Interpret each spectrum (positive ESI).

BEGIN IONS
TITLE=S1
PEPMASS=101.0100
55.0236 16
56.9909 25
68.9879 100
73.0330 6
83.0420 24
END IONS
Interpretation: Reads as inorganic or metal-containing ion. A better scan would help confirm this. Observed at 93 s.

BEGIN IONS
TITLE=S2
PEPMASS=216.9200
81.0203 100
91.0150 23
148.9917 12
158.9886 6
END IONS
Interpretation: Reads as inorganic or metal-containing ion. A better scan would help confirm this. Observed at 107 s.

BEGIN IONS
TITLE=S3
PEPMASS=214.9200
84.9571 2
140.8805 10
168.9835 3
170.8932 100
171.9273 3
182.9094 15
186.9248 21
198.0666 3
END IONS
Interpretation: Reads as inorganic or metal-containing ion. A better scan would help confirm this. Observed at 98 s.

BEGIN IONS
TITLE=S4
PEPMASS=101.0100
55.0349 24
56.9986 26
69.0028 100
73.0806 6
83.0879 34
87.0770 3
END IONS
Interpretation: Reads as inorganic or metal-containing ion. A better scan would help confirm this. Observed at 91 s.

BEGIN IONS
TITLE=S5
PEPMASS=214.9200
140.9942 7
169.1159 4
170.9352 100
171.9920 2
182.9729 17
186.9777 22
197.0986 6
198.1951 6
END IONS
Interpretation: Reads as inorganic or metal-containing ion. A better scan would help confirm this. Observed at 100 s.

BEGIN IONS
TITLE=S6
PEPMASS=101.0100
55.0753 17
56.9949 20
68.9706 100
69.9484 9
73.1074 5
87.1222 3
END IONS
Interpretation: Reads as inorganic or metal-containing ion. A better scan would help confirm this. Observed at 101 s.

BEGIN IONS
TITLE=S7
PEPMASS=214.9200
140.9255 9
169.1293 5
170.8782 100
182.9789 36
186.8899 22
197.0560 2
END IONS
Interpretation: Reads as inorganic or metal-containing ion. A better scan would help confirm this. Observed at 94 s.

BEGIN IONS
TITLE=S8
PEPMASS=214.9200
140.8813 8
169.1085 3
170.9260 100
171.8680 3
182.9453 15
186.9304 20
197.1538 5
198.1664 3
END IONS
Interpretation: Reads as inorganic or metal-containing ion. A better scan would help confirm this. Observed at 99 s.

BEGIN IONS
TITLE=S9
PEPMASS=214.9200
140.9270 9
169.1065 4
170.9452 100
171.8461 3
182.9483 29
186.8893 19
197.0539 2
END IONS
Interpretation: Reads as inorganic or metal-containing ion. Observed at 96 s.

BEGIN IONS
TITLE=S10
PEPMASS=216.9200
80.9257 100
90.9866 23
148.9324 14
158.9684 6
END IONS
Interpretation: Reads as inorganic or metal-containing ion. Observed at 106 s.

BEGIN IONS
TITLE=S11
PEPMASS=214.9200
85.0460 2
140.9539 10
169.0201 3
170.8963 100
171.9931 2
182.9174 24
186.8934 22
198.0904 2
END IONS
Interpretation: Reads as inorganic or metal-containing ion. A better scan would help confirm this. Observed at 98 s.

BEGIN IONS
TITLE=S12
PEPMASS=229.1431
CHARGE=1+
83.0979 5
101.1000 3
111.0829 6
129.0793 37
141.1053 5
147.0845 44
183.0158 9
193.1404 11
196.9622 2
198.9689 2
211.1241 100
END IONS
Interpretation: Ion formula C12H21O4+; adduct and structure open. A better scan would help confirm this. Some main peaks are unassigned, so the spectrum may be mixed. Observed at 89 s.

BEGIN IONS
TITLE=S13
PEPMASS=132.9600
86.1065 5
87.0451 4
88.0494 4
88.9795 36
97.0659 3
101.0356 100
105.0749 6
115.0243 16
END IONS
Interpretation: Reads as inorganic or metal-containing ion. A better scan would help confirm this. Observed at 89 s.

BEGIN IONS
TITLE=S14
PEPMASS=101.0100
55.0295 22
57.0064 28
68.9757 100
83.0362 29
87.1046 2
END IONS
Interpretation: Reads as inorganic or metal-containing ion. A better scan would help confirm this. Observed at 92 s.

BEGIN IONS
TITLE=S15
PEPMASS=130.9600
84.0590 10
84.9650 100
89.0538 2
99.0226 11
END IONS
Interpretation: Reads as inorganic or metal-containing ion. A better scan would help confirm this. Observed at 103 s.

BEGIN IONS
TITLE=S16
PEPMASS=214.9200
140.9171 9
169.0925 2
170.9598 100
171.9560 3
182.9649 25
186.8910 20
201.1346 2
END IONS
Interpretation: Reads as inorganic or metal-containing ion. A better scan would help confirm this. Observed at 97 s.

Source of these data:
Organism or sample type: Homo sapiens
Acquired on: LTQ Orbitrap Velos (Thermo Scientific)
Material: maternal plasma
Dataset: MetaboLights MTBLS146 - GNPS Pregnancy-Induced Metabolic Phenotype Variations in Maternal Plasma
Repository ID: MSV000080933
